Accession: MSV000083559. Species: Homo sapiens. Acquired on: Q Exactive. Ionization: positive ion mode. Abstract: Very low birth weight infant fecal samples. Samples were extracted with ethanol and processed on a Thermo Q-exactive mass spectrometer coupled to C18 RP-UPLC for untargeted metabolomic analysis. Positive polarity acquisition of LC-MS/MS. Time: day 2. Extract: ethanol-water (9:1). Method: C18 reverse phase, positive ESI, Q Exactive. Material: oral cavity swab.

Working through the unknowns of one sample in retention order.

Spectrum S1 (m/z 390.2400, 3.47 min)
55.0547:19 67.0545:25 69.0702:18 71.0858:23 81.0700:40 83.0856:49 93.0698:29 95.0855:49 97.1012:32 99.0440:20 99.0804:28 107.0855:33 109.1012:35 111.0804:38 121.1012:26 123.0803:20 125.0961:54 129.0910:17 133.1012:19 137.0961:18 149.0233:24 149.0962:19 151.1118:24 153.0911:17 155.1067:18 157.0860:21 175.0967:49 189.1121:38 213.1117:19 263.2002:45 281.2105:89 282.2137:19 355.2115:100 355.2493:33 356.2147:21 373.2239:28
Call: Fragments with one fitting formula: 109.1012 C8H13+, 107.0855 C8H11+, 97.1012 C7H13+, 95.0855 C7H11+, 93.0698 C7H9+, 83.0856 C6H11+, 81.0700 C6H9+, 71.0858 C5H11+, 69.0702 C5H9+, 67.0545 C5H7+, 55.0547 C4H7+. No formula scored well. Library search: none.

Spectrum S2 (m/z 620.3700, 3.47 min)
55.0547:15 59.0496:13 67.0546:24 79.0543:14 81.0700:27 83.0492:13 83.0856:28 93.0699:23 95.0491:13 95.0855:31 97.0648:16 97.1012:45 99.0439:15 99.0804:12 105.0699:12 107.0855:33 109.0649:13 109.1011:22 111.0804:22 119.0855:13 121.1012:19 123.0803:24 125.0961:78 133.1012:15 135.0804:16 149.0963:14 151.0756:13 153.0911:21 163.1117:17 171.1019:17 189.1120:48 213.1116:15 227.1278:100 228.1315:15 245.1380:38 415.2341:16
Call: Fragments with one fitting formula: 119.0855 C9H11+, 109.1011 C8H13+, 107.0855 C8H11+, 105.0699 C8H9+, 97.1012 C7H13+, 95.0855 C7H11+, 93.0699 C7H9+, 83.0856 C6H11+, 81.0700 C6H9+, 79.0543 C6H7+, 67.0546 C5H7+, 59.0496 C3H7O+, 55.0547 C4H7+. Ranked ion formulas (unconfirmed): C34H55NO7P+, score 0.27. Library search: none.

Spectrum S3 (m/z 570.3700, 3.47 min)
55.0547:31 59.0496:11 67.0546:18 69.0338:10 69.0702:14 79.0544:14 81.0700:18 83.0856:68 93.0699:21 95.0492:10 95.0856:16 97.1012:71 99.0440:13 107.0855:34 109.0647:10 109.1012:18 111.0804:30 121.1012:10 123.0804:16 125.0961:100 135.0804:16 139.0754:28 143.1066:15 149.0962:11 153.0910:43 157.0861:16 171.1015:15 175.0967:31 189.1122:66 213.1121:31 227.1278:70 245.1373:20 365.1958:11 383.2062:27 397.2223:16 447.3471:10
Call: Fragments with one fitting formula: 109.1012 C8H13+, 107.0855 C8H11+, 97.1012 C7H13+, 95.0856 C7H11+, 93.0699 C7H9+, 83.0856 C6H11+, 81.0700 C6H9+, 79.0544 C6H7+, 69.0702 C5H9+, 67.0546 C5H7+, 59.0496 C3H7O+, 55.0547 C4H7+. Ranked ion formulas (unconfirmed): C34H53NO4P+, score 0.13. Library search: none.

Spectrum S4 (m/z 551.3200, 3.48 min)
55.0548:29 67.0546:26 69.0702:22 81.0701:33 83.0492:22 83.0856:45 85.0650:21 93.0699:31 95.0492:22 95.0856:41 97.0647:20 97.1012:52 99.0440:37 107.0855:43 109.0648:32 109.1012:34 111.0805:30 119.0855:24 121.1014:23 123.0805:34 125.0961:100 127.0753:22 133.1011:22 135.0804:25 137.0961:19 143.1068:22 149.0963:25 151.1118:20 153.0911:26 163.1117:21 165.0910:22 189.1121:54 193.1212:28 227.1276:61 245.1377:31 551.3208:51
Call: Fragments with one fitting formula: 119.0855 C9H11+, 109.1012 C8H13+, 107.0855 C8H11+, 97.1012 C7H13+, 95.0856 C7H11+, 93.0699 C7H9+, 83.0856 C6H11+, 81.0701 C6H9+, 69.0702 C5H9+, 67.0546 C5H7+, 55.0548 C4H7+. Ranked ion formulas (unconfirmed): C30H47O9+, score 0.30. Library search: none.

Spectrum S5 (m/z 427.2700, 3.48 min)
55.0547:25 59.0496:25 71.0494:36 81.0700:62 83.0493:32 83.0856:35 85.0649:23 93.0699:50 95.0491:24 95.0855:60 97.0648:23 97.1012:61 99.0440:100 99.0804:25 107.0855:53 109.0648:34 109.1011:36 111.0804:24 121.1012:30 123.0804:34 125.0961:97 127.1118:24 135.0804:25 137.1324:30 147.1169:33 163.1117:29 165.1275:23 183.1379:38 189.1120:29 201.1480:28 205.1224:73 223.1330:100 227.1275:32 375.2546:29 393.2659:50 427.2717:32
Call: Tentative composition C23H39O7+. This ion alone may not settle the call. (p = 0.58).
Annotated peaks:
- m/z 55.0547 C4H7+
- m/z 59.0496 C3H7O+
- m/z 71.0494 C4H7O+
- m/z 81.0700 C6H9+
- m/z 83.0493 C5H7O+
- m/z 83.0856 C6H11+
- m/z 85.0649 C5H9O+
- m/z 93.0699 C7H9+
- m/z 95.0491 C6H7O+
- m/z 95.0855 C7H11+
- m/z 97.0648 C6H9O+
- m/z 97.1012 C7H13+
- m/z 99.0440 C5H7O2+
- m/z 99.0804 C6H11O+
- m/z 107.0855 C8H11+
- m/z 109.0648 C7H9O+
- m/z 109.1011 C8H13+
- m/z 111.0804 C7H11O+
- m/z 127.1118 C8H15O+
- m/z 137.1324 C10H17+
- m/z 147.1169 C11H15+
- m/z 163.1117 C11H15O+
- m/z 165.1275 C11H17O+
- m/z 183.1379 C11H19O2+
- m/z 189.1120 C9H17O4+
- m/z 201.1480 C11H21O3+
- m/z 205.1224 C13H17O2+
- m/z 223.1330 C13H19O3+
- m/z 227.1275 C12H19O4+
- m/z 427.2717 precursor

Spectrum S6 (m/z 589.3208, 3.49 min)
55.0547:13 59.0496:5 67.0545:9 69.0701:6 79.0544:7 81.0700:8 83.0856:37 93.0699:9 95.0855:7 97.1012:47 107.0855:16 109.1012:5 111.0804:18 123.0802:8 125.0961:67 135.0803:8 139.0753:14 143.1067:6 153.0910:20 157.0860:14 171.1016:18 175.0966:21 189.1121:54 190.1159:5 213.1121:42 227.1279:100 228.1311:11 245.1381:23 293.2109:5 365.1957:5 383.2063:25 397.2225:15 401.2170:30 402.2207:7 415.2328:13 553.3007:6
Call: Tentative composition C29H49O12+.
Annotated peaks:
- m/z 55.0547 C4H7+
- m/z 59.0496 C3H7O+
- m/z 67.0545 C5H7+
- m/z 69.0701 C5H9+
- m/z 79.0544 C6H7+
- m/z 81.0700 C6H9+
- m/z 83.0856 C6H11+
- m/z 93.0699 C7H9+
- m/z 95.0855 C7H11+
- m/z 97.1012 C7H13+
- m/z 107.0855 C8H11+
- m/z 109.1012 C8H13+
- m/z 111.0804 C7H11O+
- m/z 139.0753 C8H11O2+
- m/z 143.1067 C8H15O2+
- m/z 153.0910 C9H13O2+
- m/z 157.0860 C8H13O3+
- m/z 171.1016 C9H15O3+
- m/z 175.0966 C8H15O4+
- m/z 189.1121 C9H17O4+
- m/z 213.1121 C11H17O4+
- m/z 227.1279 C12H19O4+
- m/z 245.1381 C12H21O5+
- m/z 293.2109 C18H29O3+
- m/z 365.1957 C20H29O6+
- m/z 383.2063 C20H31O7+
- m/z 397.2225 C21H33O7+ loss of C8H16O5
- m/z 401.2170 C20H33O8+ loss of C9H16O4
- m/z 415.2328 C21H35O8+ loss of C8H14O4
- m/z 553.3007 C29H45O10+ loss of 2 H2O

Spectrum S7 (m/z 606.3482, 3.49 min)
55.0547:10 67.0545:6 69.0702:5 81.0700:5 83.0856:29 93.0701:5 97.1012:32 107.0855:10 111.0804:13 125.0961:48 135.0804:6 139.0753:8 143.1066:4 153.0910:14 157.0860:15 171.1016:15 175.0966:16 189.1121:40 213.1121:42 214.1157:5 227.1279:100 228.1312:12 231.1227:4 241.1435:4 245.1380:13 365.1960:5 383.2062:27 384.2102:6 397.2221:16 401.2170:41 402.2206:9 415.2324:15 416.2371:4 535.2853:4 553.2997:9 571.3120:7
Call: Tentative composition C29H52NO12+.
Annotated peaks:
- m/z 55.0547 C4H7+
- m/z 67.0545 C5H7+
- m/z 69.0702 C5H9+
- m/z 81.0700 C6H9+
- m/z 83.0856 C6H11+
- m/z 93.0701 C7H9+
- m/z 97.1012 C7H13+
- m/z 107.0855 C8H11+
- m/z 111.0804 C7H11O+
- m/z 139.0753 C8H11O2+
- m/z 143.1066 C8H15O2+
- m/z 153.0910 C9H13O2+
- m/z 157.0860 C8H13O3+
- m/z 171.1016 C9H15O3+
- m/z 175.0966 C8H15O4+
- m/z 189.1121 C9H17O4+
- m/z 213.1121 C11H17O4+
- m/z 227.1279 C12H19O4+
- m/z 231.1227 C11H19O5+
- m/z 241.1435 C13H21O4+
- m/z 245.1380 C12H21O5+
- m/z 383.2062 C20H31O7+
- m/z 397.2221 C21H33O7+
- m/z 401.2170 C20H33O8+
- m/z 415.2324 C21H35O8+ loss of C8H17NO4
- m/z 553.2997 C29H45O10+ loss of 2 H2O + NH3
- m/z 571.3120 C29H47O11+ loss of H2O + NH3

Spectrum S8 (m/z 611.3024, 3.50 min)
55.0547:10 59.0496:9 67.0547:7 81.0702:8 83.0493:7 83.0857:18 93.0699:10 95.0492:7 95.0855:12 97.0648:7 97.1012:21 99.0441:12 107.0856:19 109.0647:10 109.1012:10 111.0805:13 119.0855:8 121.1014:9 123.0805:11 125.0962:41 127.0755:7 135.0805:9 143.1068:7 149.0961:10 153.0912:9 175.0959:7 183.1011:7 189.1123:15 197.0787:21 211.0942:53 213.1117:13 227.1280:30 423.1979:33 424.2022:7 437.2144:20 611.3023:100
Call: Tentative composition C29H48NaO12+.
Annotated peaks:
- m/z 55.0547 C4H7+
- m/z 59.0496 C3H7O+
- m/z 67.0547 C5H7+
- m/z 81.0702 C6H9+
- m/z 83.0493 C5H7O+
- m/z 83.0857 C6H11+
- m/z 93.0699 C7H9+
- m/z 95.0492 C6H7O+
- m/z 95.0855 C7H11+
- m/z 97.0648 C6H9O+
- m/z 97.1012 C7H13+
- m/z 99.0441 C5H7O2+
- m/z 107.0856 C8H11+
- m/z 109.0647 C7H9O+
- m/z 109.1012 C8H13+
- m/z 111.0805 C7H11O+
- m/z 119.0855 C9H11+
- m/z 127.0755 C7H11O2+
- m/z 143.1068 C8H15O2+
- m/z 153.0912 C9H13O2+
- m/z 175.0959 C8H15O4+
- m/z 183.1011 C10H15O3+
- m/z 189.1123 C9H17O4+
- m/z 197.0787 C8H14NaO4+
- m/z 211.0942 C9H16NaO4+
- m/z 213.1117 C11H17O4+
- m/z 227.1280 C12H19O4+
- m/z 423.1979 C20H32NaO8+ loss of C9H16O4
- m/z 611.3023 precursor

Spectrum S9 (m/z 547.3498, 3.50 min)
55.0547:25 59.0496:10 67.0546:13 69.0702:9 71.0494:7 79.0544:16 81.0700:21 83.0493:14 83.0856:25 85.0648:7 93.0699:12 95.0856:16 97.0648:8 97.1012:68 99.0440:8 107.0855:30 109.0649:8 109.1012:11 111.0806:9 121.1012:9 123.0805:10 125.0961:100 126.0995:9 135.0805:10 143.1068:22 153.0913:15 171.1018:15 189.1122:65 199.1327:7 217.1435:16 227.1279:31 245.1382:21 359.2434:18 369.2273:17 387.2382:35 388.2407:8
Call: Tentative composition C28H51O10+. This ion alone may not settle the call. (p = 0.61).
Annotated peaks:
- m/z 55.0547 C4H7+
- m/z 59.0496 C3H7O+
- m/z 67.0546 C5H7+
- m/z 69.0702 C5H9+
- m/z 71.0494 C4H7O+
- m/z 79.0544 C6H7+
- m/z 81.0700 C6H9+
- m/z 83.0493 C5H7O+
- m/z 83.0856 C6H11+
- m/z 85.0648 C5H9O+
- m/z 93.0699 C7H9+
- m/z 95.0856 C7H11+
- m/z 97.0648 C6H9O+
- m/z 97.1012 C7H13+
- m/z 99.0440 C5H7O2+
- m/z 107.0855 C8H11+
- m/z 109.0649 C7H9O+
- m/z 109.1012 C8H13+
- m/z 111.0806 C7H11O+
- m/z 143.1068 C8H15O2+
- m/z 153.0913 C9H13O2+
- m/z 171.1018 C9H15O3+
- m/z 189.1122 C9H17O4+
- m/z 199.1327 C11H19O3+
- m/z 217.1435 C11H21O4+
- m/z 227.1279 C12H19O4+
- m/z 245.1382 C12H21O5+
- m/z 359.2434 C19H35O6+ loss of C9H16O4
- m/z 369.2273 C20H33O6+ loss of C8H18O4
- m/z 387.2382 C20H35O7+ loss of C8H16O3

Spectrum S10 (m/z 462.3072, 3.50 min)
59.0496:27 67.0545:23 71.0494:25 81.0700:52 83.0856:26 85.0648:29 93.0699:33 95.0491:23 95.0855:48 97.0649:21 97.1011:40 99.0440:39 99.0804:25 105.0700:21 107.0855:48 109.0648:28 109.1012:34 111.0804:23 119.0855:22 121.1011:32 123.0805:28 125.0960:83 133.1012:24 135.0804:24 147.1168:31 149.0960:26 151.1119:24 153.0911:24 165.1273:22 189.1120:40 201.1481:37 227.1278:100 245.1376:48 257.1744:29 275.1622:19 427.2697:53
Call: Ion C23H44NO8+, likely [M+NH4]+ of C23H40O8; structure open. (p = 0.75).
Annotated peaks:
- m/z 59.0496 C3H7O+
- m/z 67.0545 C5H7+
- m/z 71.0494 C4H7O+
- m/z 81.0700 C6H9+
- m/z 83.0856 C6H11+
- m/z 85.0648 C5H9O+
- m/z 93.0699 C7H9+
- m/z 95.0491 C6H7O+
- m/z 95.0855 C7H11+
- m/z 97.0649 C6H9O+
- m/z 97.1011 C7H13+
- m/z 99.0440 C5H7O2+
- m/z 99.0804 C6H11O+
- m/z 105.0700 C8H9+
- m/z 107.0855 C8H11+
- m/z 109.0648 C7H9O+
- m/z 109.1012 C8H13+
- m/z 111.0804 C7H11O+
- m/z 119.0855 C9H11+
- m/z 147.1168 C11H15+
- m/z 151.1119 C10H15O+
- m/z 153.0911 C9H13O2+
- m/z 165.1273 C11H17O+
- m/z 189.1120 C9H17O4+
- m/z 201.1481 C11H21O3+
- m/z 227.1278 C12H19O4+
- m/z 245.1376 C12H21O5+
- m/z 257.1744 C14H25O4+
- m/z 427.2697 C23H39O7+ loss of H2O + NH3

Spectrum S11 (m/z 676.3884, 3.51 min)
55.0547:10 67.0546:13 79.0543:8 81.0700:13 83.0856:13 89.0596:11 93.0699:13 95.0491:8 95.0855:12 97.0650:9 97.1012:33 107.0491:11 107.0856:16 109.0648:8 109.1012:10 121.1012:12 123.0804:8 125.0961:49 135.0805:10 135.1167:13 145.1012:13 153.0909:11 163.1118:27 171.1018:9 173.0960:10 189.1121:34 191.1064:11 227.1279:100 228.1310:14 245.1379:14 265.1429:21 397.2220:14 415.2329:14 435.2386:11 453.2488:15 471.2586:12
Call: Fragments with one fitting formula: 145.1012 C11H13+, 135.1167 C10H15+, 109.1012 C8H13+, 107.0856 C8H11+, 97.1012 C7H13+, 95.0855 C7H11+, 93.0699 C7H9+, 89.0596 C4H9O2+, 83.0856 C6H11+, 81.0700 C6H9+, 79.0543 C6H7+, 67.0546 C5H7+, 55.0547 C4H7+. Ranked ion formulas (unconfirmed): C33H58NO13+, score 0.19. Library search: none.

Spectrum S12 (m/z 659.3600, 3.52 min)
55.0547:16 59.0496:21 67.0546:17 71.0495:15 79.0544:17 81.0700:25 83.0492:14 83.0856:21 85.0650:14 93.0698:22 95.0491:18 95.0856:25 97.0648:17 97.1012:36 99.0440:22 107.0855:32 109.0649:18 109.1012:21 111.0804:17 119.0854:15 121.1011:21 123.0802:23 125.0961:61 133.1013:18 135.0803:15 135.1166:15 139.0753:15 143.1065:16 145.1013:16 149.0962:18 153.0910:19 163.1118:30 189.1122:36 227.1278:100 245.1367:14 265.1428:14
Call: Fragments with one fitting formula: 145.1013 C11H13+, 135.1166 C10H15+, 119.0854 C9H11+, 109.1012 C8H13+, 107.0855 C8H11+, 97.1012 C7H13+, 95.0856 C7H11+, 93.0698 C7H9+, 83.0856 C6H11+, 81.0700 C6H9+, 79.0544 C6H7+, 67.0546 C5H7+, 59.0496 C3H7O+, 55.0547 C4H7+. Ranked ion formulas (unconfirmed): C33H55O13+, score 0.12. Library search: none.

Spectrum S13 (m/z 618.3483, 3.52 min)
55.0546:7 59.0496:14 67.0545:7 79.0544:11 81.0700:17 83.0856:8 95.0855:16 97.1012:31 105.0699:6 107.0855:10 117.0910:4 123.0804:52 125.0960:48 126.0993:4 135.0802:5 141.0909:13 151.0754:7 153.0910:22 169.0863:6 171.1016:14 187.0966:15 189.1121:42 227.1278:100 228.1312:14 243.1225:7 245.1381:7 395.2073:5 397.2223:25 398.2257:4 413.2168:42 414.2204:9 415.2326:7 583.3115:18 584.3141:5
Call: Precursor loses H2O + NH3 to 583.3115. Fragments with one fitting formula: 107.0855 C8H11+, 105.0699 C8H9+, 97.1012 C7H13+, 95.0855 C7H11+, 83.0856 C6H11+, 81.0700 C6H9+, 79.0544 C6H7+, 67.0545 C5H7+, 59.0496 C3H7O+, 55.0546 C4H7+. Ranked ion formulas (unconfirmed): C30H52NO12+, score 0.29. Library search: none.

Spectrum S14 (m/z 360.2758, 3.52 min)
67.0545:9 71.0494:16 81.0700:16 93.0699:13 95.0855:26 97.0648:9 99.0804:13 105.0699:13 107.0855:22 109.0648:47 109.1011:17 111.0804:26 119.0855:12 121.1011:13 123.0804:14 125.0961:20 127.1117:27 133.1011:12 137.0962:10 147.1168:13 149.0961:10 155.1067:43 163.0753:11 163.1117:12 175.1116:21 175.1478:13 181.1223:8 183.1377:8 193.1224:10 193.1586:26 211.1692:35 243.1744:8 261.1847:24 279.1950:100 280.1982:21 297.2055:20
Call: Fragments with one fitting formula: 147.1168 C11H15+, 119.0855 C9H11+, 109.1011 C8H13+, 107.0855 C8H11+, 105.0699 C8H9+, 95.0855 C7H11+, 93.0699 C7H9+, 81.0700 C6H9+, 67.0545 C5H7+. Ranked ion formulas (unconfirmed): C19H38NO5+, score 0.37. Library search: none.

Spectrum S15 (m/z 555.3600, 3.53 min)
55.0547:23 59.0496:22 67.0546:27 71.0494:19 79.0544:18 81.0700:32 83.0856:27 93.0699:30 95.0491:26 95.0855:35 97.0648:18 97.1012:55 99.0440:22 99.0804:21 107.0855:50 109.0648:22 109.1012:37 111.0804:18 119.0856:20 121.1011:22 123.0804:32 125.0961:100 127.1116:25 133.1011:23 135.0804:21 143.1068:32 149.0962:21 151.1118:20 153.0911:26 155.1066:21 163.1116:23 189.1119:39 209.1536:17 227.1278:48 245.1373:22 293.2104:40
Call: Fragments with one fitting formula: 119.0856 C9H11+, 109.1012 C8H13+, 107.0855 C8H11+, 97.1012 C7H13+, 95.0855 C7H11+, 93.0699 C7H9+, 83.0856 C6H11+, 81.0700 C6H9+, 79.0544 C6H7+, 67.0546 C5H7+, 59.0496 C3H7O+, 55.0547 C4H7+. Ranked ion formulas (unconfirmed): C34H52O4P+, score 0.10. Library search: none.

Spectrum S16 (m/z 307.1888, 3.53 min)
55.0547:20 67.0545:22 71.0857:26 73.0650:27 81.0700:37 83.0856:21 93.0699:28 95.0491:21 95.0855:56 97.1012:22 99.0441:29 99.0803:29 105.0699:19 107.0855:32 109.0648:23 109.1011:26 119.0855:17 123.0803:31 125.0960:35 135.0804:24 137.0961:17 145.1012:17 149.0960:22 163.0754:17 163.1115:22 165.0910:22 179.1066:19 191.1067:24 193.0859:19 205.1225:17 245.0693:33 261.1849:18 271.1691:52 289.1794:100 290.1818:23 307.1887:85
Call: Composition C18H27O4+; not identified further. A better scan would help confirm this. (p = 0.95).
Annotated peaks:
- m/z 55.0547 C4H7+
- m/z 67.0545 C5H7+
- m/z 71.0857 C5H11+
- m/z 73.0650 C4H9O+
- m/z 81.0700 C6H9+
- m/z 83.0856 C6H11+
- m/z 93.0699 C7H9+
- m/z 95.0491 C6H7O+
- m/z 95.0855 C7H11+
- m/z 97.1012 C7H13+
- m/z 99.0441 C5H7O2+
- m/z 99.0803 C6H11O+
- m/z 105.0699 C8H9+
- m/z 107.0855 C8H11+
- m/z 109.0648 C7H9O+ loss of C11H18O3
- m/z 109.1011 C8H13+ loss of C10H14O4
- m/z 119.0855 C9H11+ loss of C9H16O4
- m/z 137.0961 C9H13O+ loss of C9H14O3
- m/z 145.1012 C11H13+ loss of C7H14O4
- m/z 163.0754 C10H11O2+ loss of C8H16O2
- m/z 163.1115 C11H15O+ loss of C7H12O3
- m/z 165.0910 C10H13O2+ loss of C8H14O2
- m/z 179.1066 C11H15O2+ loss of C7H12O2
- m/z 191.1067 C12H15O2+ loss of C6H12O2
- m/z 193.0859 C11H13O3+ loss of C7H14O
- m/z 205.1225 C13H17O2+ loss of C5H10O2
- m/z 261.1849 C17H25O2+ loss of CH2O2
- m/z 271.1691 C18H23O2+ loss of 2 H2O
- m/z 289.1794 C18H25O3+ loss of H2O
- m/z 307.1887 precursor
